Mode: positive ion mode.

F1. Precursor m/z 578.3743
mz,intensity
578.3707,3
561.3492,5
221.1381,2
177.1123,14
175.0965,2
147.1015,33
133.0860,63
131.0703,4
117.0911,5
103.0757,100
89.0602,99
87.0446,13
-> [M+NH4]+ of C25H52O13, probably COCCOCCOCCOCCOCCOCCOCCOCCOCCOCCOCCOCCO. RT 301 s.
Peak formulas, by exact mass: 87.0446: C4H7O2+; 89.0602: C4H9O2+; 103.0757: C5H11O2+ from *CCOCCOC; 117.0911: C6H13O2+; 133.0860: C6H13O3+; 147.1015: C7H15O3+ from *CCOCCOCCOC; 177.1123: C8H17O4+; 561.3492: C25H53O13+ (loss of NH3); 578.3707: precursor
Chance of each structure for C25H52O13 [M+NH4]+: COCCOCCOCCOCCOCCOCCOCCOCCOCCOCCOCCOCCO (0.70); something else (0.30)

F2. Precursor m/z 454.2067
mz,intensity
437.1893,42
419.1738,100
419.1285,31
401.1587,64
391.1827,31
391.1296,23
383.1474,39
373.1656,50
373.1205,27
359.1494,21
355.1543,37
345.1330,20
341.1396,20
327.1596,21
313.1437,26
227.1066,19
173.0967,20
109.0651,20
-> C22H32NO9+; most likely C22H28O9 as [M+NH4]+. No structure assigned. RT 306 s.
Peak formulas, by exact mass: 109.0651: C7H9O+; 173.0967: C12H13O+; 227.1066: C15H15O2+; 313.1437: C19H21O4+; 327.1596: C20H23O4+; 341.1396: C20H21O5+; 345.1330: C19H21O6+; 355.1543: C21H23O5+ (loss of CH9NO4); 359.1494: C20H23O6+ (loss of C2H9NO3); 373.1656: C21H25O6+ (loss of CH7NO3)

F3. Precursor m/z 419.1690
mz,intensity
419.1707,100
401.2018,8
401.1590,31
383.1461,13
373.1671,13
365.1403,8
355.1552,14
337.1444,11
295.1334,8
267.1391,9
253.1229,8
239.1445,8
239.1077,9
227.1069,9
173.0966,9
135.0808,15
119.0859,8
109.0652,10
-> C22H27O8+; most likely C22H26O8 as [M+H]+. No structure assigned. RT 307 s.
Peak formulas, by exact mass: 109.0652: C7H9O+; 119.0859: C9H11+; 173.0966: C12H13O+; 227.1069: C15H15O2+; 239.1077: C16H15O2+; 253.1229: C17H17O2+; 267.1391: C18H19O2+; 295.1334: C19H19O3+; 337.1444: C21H21O4+ (loss of CH6O4); 355.1552: C21H23O5+ (loss of CH2O2 + H2O); 419.1707: precursor

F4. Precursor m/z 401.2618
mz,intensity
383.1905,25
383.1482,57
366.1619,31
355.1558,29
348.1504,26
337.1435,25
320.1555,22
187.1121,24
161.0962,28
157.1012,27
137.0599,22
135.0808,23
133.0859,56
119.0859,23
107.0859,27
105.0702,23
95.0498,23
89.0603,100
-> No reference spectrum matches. No formula scored well. Low-mass fragments fit 157.1012 C12H13+, 137.0599 C8H9O2+, 133.0859 C6H13O3+, 119.0859 C9H11+, 107.0859 C8H11+, 105.0702 C8H9+, 95.0498 C6H7O+, 89.0603 C4H9O2+. RT 309 s.

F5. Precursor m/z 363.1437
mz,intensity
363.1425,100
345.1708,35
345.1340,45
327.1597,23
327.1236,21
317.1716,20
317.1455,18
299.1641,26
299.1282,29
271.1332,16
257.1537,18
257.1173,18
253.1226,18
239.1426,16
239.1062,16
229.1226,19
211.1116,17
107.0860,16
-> C19H23O7+; most likely C19H22O7 as [M+H]+. No structure assigned. RT 311 s.
Peak formulas, by exact mass: 107.0860: C8H11+; 211.1116: C15H15O+; 229.1226: C15H17O2+; 239.1062: C16H15O2+; 239.1426: C17H19O+; 253.1226: C17H17O2+; 257.1173: C16H17O3+; 257.1537: C17H21O2+; 271.1332: C17H19O3+ (loss of C2H4O4); 299.1282: C18H19O4+ (loss of CH2O2 + H2O); 327.1236: C19H19O5+ (loss of 2 H2O); 345.1340: C19H21O6+ (loss of H2O); 363.1425: precursor

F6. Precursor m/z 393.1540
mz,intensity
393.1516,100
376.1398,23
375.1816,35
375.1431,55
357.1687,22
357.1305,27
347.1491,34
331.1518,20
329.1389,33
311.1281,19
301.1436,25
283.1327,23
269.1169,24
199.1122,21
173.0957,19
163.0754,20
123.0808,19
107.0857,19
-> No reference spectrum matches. No formula scored well. Neutral losses: CH2O2 to 347.1491, CH2O2 + H2O to 329.1389. Low-mass fragments fit 123.0808 C8H11O+, 107.0857 C8H11+. RT 317 s.

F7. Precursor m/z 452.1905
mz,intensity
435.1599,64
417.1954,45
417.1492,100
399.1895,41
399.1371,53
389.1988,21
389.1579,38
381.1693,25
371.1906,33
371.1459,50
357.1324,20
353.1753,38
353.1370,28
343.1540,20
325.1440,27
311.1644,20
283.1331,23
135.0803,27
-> Ion formula probably C22H30NO9+. This ion alone may not settle the call. RT 321 s.
Peak formulas, by exact mass: 283.1331: C18H19O3+; 311.1644: C20H23O3+; 325.1440: C20H21O4+; 343.1540: C20H23O5+; 399.1895: C19H29NO8+•

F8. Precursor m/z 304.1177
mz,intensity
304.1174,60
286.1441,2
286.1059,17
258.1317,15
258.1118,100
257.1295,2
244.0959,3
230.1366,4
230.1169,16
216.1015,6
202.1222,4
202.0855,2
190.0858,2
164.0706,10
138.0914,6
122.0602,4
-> C16H18NO5+; most likely C16H17NO5 as [M+H]+. No structure assigned. RT 323 s.

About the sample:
Source given for the study: environmental samples
MS platform: Q Exactive
Preparation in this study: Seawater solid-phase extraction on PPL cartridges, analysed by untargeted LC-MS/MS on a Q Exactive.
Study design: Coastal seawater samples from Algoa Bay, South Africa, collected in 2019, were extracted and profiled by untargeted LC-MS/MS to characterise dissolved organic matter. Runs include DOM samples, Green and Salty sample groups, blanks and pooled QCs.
Material: coastal sea water DOM
Extract: PPL solid-phase extraction
Title: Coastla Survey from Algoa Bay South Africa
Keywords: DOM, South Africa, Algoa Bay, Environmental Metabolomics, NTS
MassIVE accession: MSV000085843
